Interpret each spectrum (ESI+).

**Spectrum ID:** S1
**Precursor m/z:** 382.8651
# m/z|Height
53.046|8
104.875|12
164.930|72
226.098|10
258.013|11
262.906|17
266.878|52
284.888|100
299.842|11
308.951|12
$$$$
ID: Likely inorganic or metal-containing ion.

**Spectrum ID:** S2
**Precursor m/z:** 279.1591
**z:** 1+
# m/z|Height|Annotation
57.070|20|C4H9+
149.023|100|C8H5O3+
$$$$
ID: [M+H]+ of C16H22O4; a weak lead is Dibutyl phthalate, CCCCOC(=O)c1ccccc1C(=O)OCCCC or something close to it. Likely class: Benzene and substituted derivatives.
Chance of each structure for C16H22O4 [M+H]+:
- Dibutyl phthalate, CCCCOC(=O)c1ccccc1C(=O)OCCCC (0.55)
- Diisobutyl phthalate, CC(C)COC(=O)c1ccccc1C(=O)OCC(C)C (0.11)
- not listed (0.34)

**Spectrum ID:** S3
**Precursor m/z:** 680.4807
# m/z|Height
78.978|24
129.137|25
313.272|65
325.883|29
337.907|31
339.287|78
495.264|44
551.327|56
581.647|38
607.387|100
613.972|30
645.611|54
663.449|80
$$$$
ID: Best ion formula, uncertain: C42H67NO4P+.

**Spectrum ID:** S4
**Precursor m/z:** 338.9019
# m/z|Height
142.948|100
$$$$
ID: Likely inorganic or metal-containing ion.

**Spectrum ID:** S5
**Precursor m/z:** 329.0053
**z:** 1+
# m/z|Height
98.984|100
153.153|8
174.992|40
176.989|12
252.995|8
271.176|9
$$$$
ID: Best ion formula, uncertain: C9H19Cl3O4P+. The selected precursor is its M+2 isotope peak.

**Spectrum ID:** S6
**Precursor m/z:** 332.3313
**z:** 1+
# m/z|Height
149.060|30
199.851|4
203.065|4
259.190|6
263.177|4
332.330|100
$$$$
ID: Best ion formula, uncertain: C23H42N+.

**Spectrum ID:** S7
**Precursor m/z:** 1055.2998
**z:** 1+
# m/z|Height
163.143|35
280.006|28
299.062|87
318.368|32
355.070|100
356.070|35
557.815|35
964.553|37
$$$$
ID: Likely siloxane background ion. This scan alone may not settle the call.

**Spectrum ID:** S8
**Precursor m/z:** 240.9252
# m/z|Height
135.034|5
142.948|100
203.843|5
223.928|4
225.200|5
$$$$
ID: Likely inorganic or metal-containing ion.

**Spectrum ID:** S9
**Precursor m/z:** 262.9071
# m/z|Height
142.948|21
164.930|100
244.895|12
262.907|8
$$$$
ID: Likely inorganic or metal-containing ion.

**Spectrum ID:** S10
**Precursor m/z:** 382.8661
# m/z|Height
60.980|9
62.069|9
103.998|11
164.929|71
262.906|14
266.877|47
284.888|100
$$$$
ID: Likely inorganic or metal-containing ion.

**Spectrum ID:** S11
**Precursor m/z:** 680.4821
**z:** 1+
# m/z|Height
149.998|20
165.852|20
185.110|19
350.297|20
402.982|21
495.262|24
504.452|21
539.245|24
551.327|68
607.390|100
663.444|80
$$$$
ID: Best ion formula, uncertain: C42H67NO4P+. This scan alone may not settle the call.

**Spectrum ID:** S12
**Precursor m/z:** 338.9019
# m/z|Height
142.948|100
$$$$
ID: Likely inorganic or metal-containing ion.

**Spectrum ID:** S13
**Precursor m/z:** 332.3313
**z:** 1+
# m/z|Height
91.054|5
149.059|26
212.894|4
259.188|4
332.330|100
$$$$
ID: Best ion formula, uncertain: C23H42N+.

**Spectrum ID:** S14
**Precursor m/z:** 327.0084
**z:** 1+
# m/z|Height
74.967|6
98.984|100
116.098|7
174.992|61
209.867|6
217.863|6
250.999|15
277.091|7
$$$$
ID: Best ion formula, uncertain: C9H19Cl3O4P+.

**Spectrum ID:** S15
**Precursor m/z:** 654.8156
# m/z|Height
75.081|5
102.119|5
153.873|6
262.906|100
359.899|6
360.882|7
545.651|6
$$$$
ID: Likely inorganic or metal-containing ion.

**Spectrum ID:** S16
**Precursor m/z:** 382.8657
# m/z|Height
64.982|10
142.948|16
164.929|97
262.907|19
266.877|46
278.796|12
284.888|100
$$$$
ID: Likely inorganic or metal-containing ion.

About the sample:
Organism or sample type: Homo sapiens
MS platform: Thermo Q Exactive Orbitrap
Study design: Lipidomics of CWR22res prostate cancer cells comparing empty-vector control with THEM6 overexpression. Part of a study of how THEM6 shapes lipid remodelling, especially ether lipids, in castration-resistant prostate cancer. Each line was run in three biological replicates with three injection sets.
Material: prostate cancer cells
Strain: CWR22res
Genotype: THEM6 overexpression
Extract: butanol-methanol 1:1
Run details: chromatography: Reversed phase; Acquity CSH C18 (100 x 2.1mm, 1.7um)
Project: THEM6-mediated lipid remodelling sustains stress resistance in cancer (Part 3)
